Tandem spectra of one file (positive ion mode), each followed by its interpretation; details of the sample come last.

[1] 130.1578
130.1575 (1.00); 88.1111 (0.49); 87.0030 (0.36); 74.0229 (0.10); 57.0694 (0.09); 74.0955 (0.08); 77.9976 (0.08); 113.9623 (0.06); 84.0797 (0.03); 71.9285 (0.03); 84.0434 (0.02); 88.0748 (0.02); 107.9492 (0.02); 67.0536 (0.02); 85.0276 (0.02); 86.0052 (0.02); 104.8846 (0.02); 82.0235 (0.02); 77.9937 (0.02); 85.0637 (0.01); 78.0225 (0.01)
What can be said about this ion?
The ion is C8H20N+. Likely class: Organonitrogen compounds. This scan alone may not settle the call. It comes off at 4.8 min.
Peak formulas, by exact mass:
130.1575: C8H20N+ (precursor)
88.1111: C5H14N+ (loss of C3H6)
74.0955: C4H12N+ (loss of C4H8)
57.0694: C4H9+ (loss of C4H11N)

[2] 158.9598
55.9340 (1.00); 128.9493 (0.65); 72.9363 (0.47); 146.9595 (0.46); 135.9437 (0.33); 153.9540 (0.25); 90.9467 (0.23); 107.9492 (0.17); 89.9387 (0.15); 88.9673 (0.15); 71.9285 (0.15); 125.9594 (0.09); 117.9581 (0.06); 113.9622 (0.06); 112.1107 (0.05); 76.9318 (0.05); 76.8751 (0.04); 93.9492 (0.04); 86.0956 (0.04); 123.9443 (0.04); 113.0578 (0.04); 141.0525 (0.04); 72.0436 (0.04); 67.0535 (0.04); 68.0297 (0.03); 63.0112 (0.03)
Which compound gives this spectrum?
Likely inorganic or metal-containing ion. It comes off at 4.8 min.

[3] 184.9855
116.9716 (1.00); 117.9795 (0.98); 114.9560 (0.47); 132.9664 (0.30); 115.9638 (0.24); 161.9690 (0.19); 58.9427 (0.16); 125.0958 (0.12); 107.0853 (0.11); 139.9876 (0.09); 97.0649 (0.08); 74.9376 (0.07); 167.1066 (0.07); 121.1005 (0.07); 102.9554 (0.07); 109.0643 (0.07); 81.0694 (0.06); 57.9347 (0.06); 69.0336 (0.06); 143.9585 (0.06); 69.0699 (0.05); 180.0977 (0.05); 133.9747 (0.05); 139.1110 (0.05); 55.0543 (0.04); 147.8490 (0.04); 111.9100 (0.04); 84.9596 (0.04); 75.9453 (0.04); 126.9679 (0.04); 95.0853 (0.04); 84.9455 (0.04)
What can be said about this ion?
Likely inorganic or metal-containing ion. It comes off at 4.6 min.

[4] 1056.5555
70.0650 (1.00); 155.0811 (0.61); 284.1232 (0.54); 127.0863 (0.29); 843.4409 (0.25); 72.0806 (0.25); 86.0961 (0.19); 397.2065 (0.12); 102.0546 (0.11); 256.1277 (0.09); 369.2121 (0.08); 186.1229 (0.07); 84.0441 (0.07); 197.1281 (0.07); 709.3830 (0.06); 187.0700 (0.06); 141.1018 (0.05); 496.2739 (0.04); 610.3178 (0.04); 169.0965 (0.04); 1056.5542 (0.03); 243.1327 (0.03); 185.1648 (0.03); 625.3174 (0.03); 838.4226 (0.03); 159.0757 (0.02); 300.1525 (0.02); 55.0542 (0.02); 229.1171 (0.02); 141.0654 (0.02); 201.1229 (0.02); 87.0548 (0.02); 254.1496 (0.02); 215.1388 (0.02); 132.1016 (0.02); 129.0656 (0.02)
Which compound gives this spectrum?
Best ion formula, uncertain: C46H78N11O17+. It comes off at 4.5 min.
Peak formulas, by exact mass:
1056.5542: C46H78N11O17+ (precursor)
197.1281: C10H17N2O2+
186.1229: C8H16N3O2+
155.0811: C7H11N2O2+
141.1018: C7H13N2O+
127.0863: C6H11N2O+
102.0546: C4H8NO2+
86.0961: C5H12N+
84.0441: C4H6NO+
72.0806: C4H10N+
70.0650: C4H8N+

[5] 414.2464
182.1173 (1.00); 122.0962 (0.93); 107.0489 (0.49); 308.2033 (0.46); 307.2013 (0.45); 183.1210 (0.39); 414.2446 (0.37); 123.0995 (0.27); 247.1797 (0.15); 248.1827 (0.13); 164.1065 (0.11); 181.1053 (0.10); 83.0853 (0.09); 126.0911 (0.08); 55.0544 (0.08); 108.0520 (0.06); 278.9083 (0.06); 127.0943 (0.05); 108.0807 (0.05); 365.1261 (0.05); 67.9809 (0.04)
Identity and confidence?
By mass alone: 83.0853 C6H11+, 55.0544 C4H7+. It comes off at 4.4 min.

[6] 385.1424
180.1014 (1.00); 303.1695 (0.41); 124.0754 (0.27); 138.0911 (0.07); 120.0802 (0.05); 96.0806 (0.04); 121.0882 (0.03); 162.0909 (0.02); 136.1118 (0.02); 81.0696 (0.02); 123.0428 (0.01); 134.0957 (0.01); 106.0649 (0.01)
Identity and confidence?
Formula candidates: C17H25N2O6S+, score 0.16. It comes off at 4.6 min.

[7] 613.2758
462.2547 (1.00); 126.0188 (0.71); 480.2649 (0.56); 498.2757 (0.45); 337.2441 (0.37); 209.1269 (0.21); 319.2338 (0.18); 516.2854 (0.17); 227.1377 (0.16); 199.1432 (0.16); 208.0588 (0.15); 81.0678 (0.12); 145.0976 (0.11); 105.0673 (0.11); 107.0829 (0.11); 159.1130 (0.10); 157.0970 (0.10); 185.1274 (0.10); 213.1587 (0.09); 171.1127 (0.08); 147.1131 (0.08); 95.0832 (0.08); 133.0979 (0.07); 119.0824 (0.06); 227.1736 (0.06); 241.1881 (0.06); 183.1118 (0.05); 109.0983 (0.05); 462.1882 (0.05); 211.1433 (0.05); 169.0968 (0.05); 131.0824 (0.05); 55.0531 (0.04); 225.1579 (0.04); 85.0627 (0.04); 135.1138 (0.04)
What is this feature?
Best ion formula, uncertain: C26H49N2O10S2+. This scan alone may not settle the call. It comes off at 4.8 min.
Peak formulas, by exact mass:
227.1736: C12H23N2O2+
227.1377: C11H19N2O3+
225.1579: C12H21N2O2+
213.1587: C11H21N2O2+
211.1433: C11H19N2O2+
209.1269: C11H17N2O2+
199.1432: C10H19N2O2+
185.1274: C9H17N2O2+
183.1118: C9H15N2O2+
171.1127: C8H15N2O2+
169.0968: C8H13N2O2+
159.1130: C7H15N2O2+
157.0970: C7H13N2O2+
147.1131: C6H15N2O2+
145.0976: C6H13N2O2+
135.1138: C5H15N2O2+
133.0979: C5H13N2O2+
131.0824: C5H11N2O2+
126.0188: C5H4NO3+
119.0824: C4H11N2O2+
107.0829: C3H11N2O2+
105.0673: C3H9N2O2+
55.0531: C4H7+
Chance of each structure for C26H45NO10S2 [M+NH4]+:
3-Sulfocholyltaurine, CC(CCC(=O)NCCS(=O)(=O)O)C1CCC2C3C(O)CC4CC(OS(=O)(=O)O)CCC4(C)C3CC(O)C12C 10%
CC(CCC(=O)NCCS(=O)(=O)O)C1CCC2C3C(OS(=O)(=O)O)CC4CC(O)CCC4(C)C3CC(O)C12C 5%
CC(CCC(=O)NCCS(=O)(=O)O)C1CCC2C3C(OS(=O)(=O)O)C(O)C4CC(O)CCC4(C)C3CCC12C 3%
none of these 82%

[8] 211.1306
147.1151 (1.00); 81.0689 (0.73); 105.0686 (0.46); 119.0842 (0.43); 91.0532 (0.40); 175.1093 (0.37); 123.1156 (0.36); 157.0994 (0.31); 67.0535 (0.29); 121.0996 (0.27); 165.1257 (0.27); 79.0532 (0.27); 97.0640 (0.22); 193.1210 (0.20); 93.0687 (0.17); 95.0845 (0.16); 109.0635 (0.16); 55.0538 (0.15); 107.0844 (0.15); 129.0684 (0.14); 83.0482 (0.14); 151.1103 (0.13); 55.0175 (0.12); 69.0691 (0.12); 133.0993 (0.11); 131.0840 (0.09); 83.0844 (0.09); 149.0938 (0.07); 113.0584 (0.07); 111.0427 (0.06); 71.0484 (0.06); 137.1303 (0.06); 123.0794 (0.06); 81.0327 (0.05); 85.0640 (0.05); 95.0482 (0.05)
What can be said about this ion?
The ion is C12H19O3+. May be an in-source fragment. It comes off at 4.7 min.
Peak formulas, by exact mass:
193.1210: C12H17O2+ (loss of H2O)
165.1257: C11H17O+ (loss of CH2O2)
151.1103: C10H15O+ (loss of C2H4O2)
131.0840: C10H11+ (loss of C2H8O3)
129.0684: C10H9+ (loss of C2H10O3)
123.1156: C9H15+ (loss of C3H4O3)
123.0794: C8H11O+ (loss of C4H8O2)
121.0996: C9H13+ (loss of C3H6O3)
119.0842: C9H11+ (loss of C3H8O3)
113.0584: C6H9O2+ (loss of C6H10O)
111.0427: C6H7O2+
109.0635: C7H9O+
107.0844: C8H11+
105.0686: C8H9+
97.0640: C6H9O+
95.0845: C7H11+
95.0482: C6H7O+
93.0687: C7H9+
91.0532: C7H7+
85.0640: C5H9O+
83.0844: C6H11+
83.0482: C5H7O+
81.0689: C6H9+
81.0327: C5H5O+
79.0532: C6H7+
71.0484: C4H7O+
69.0691: C5H9+
67.0535: C5H7+
55.0538: C4H7+
55.0175: C3H3O+

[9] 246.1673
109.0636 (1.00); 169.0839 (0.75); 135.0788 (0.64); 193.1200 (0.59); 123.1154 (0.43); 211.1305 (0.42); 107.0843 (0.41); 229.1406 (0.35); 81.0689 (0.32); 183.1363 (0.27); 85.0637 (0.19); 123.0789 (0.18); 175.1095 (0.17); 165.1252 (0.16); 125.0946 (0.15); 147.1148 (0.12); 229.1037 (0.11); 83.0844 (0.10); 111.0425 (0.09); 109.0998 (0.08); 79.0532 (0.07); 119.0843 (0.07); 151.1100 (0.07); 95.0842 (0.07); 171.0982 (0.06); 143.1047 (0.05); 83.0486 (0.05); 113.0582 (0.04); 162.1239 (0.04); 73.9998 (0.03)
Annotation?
Best ion formula, uncertain: C12H24NO4+. Another ion of the same compound would help confirm this. It comes off at 4.8 min.
Peak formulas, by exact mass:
183.1363: C11H19O2+ (loss of CH5NO2)
151.1100: C10H15O+ (loss of C2H9NO3)
135.0788: C9H11O+
125.0946: C8H13O+
123.1154: C9H15+
123.0789: C8H11O+
119.0843: C9H11+
113.0582: C6H9O2+
111.0425: C6H7O2+
109.0998: C8H13+
109.0636: C7H9O+
107.0843: C8H11+
95.0842: C7H11+
85.0637: C5H9O+
83.0844: C6H11+
83.0486: C5H7O+
81.0689: C6H9+
79.0532: C6H7+

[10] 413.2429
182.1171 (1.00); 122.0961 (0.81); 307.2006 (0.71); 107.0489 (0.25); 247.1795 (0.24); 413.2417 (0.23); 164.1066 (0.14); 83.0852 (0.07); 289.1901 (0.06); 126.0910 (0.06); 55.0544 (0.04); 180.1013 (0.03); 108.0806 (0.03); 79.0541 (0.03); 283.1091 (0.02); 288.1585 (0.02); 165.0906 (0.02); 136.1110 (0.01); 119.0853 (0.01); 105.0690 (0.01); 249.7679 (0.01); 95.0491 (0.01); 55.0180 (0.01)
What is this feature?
Best ion formula, uncertain: C24H33N2O4+. It comes off at 4.5 min.
Peak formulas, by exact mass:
413.2417: C24H33N2O4+ (precursor)
307.2006: C17H27N2O3+
289.1901: C17H25N2O2+
247.1795: C15H23N2O+
182.1171: C10H16NO2+
164.1066: C10H14NO+
126.0910: C7H12NO+
122.0961: C8H12N+
107.0489: C7H7O+
83.0852: C6H11+
55.0544: C4H7+

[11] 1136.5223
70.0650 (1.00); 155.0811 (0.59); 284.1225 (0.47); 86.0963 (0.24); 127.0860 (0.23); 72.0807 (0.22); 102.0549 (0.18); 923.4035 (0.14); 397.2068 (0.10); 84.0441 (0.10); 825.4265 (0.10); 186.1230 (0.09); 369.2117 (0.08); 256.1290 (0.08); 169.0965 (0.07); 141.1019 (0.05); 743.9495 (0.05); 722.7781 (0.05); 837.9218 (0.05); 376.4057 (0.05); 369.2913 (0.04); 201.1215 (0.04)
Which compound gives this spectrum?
By mass alone: 102.0549 C4H8NO2+, 86.0963 C5H12N+, 72.0807 C4H10N+, 70.0650 C4H8N+. It comes off at 4.4 min.

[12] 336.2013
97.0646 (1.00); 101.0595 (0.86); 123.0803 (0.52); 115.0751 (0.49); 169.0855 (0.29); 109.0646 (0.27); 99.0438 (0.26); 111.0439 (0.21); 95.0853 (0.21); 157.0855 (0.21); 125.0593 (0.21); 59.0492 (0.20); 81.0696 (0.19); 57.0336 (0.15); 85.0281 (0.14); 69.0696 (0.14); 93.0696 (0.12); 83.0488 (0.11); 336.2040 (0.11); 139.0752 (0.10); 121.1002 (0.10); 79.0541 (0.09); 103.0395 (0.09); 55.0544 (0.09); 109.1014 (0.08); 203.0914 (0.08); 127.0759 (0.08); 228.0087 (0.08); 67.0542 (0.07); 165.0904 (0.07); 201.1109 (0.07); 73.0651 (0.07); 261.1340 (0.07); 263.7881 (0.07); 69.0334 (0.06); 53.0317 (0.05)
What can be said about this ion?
C15H30NO7+; most likely C15H26O7 as [M+NH4]+. No structure assigned. It comes off at 4.5 min.
Peak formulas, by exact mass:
336.2040: C15H30NO7+ (precursor)
261.1340: C12H21O6+ (loss of C3H9NO)
203.0914: C9H15O5+
201.1109: C10H17O4+
169.0855: C9H13O3+
165.0904: C10H13O2+
157.0855: C8H13O3+
139.0752: C8H11O2+
127.0759: C7H11O2+
125.0593: C7H9O2+
123.0803: C8H11O+
121.1002: C9H13+
115.0751: C6H11O2+
111.0439: C6H7O2+
109.1014: C8H13+
109.0646: C7H9O+
103.0395: C4H7O3+
101.0595: C5H9O2+
99.0438: C5H7O2+
97.0646: C6H9O+
95.0853: C7H11+
93.0696: C7H9+
85.0281: C4H5O2+
83.0488: C5H7O+
81.0696: C6H9+
79.0541: C6H7+
73.0651: C4H9O+
69.0696: C5H9+
69.0334: C4H5O+
67.0542: C5H7+
59.0492: C3H7O+
57.0336: C3H5O+
55.0544: C4H7+

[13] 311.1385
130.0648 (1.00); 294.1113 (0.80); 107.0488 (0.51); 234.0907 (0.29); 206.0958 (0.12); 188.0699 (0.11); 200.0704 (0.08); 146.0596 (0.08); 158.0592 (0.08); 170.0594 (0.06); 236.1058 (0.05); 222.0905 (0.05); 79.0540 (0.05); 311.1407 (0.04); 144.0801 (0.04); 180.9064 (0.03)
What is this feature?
Tentatively O=C(O)C(Cc1c[nH]c2ccccc12)NCc1ccc(O)cc1 or a related isomer (C18H18N2O3, [M+H]+). It comes off at 4.6 min.
Peak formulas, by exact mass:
311.1407: C18H19N2O3+ (precursor)
294.1113: C18H16NO3+ (loss of NH3)
236.1058: C16H14NO+ (loss of C2H5NO2)
234.0907: C16H12NO+ (loss of C2H7NO2)
222.0905: C15H12NO+ (loss of C3H7NO2)
206.0958: C15H12N+
200.0704: C12H10NO2+
188.0699: C11H10NO2+
170.0594: C11H8NO+
158.0592: C10H8NO+
146.0596: C9H8NO+
144.0801: C10H10N+
130.0648: C9H8N+
107.0488: C7H7O+
79.0540: C6H7+
Chance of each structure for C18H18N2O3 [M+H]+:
O=C(O)C(Cc1c[nH]c2ccccc12)NCc1ccc(O)cc1 31%
none of these 69%

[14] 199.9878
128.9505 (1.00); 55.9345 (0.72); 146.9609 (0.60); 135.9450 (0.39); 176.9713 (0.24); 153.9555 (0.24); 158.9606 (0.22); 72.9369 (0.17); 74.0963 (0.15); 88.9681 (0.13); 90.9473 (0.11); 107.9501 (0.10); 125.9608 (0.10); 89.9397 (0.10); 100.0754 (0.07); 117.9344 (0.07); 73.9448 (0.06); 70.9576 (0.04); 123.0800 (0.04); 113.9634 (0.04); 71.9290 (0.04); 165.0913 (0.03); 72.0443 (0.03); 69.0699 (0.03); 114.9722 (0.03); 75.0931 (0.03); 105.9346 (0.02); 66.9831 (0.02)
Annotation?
Likely inorganic or metal-containing ion. It comes off at 4.4 min.

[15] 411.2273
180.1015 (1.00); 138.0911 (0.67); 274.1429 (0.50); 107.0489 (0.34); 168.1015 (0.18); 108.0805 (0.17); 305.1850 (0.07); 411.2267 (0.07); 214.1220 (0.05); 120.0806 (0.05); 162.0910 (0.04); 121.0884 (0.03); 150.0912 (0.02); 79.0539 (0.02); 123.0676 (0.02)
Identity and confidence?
C24H31N2O4+; most likely C24H30N2O4 as [M+H]+. No structure assigned. It comes off at 4.3 min.
Peak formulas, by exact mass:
411.2267: C24H31N2O4+ (precursor)
305.1850: C17H25N2O3+
274.1429: C16H20NO3+
214.1220: C14H16NO+
180.1015: C10H14NO2+
168.1015: C9H14NO2+
162.0910: C10H12NO+
138.0911: C8H12NO+
120.0806: C8H10N+
108.0805: C7H10N+
107.0489: C7H7O+

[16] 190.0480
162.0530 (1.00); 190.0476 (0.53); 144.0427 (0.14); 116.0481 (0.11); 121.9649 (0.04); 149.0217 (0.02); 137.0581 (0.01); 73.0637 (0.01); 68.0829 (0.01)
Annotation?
Losses from the precursor: CO to 162.0530, CH2O2 to 144.0427, C2H2O3 to 116.0481. Formula candidates: C8H9NNaO3+, score 0.10. It comes off at 4.7 min.

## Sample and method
Source: Mus musculus
Instrument: Q Exactive
Title: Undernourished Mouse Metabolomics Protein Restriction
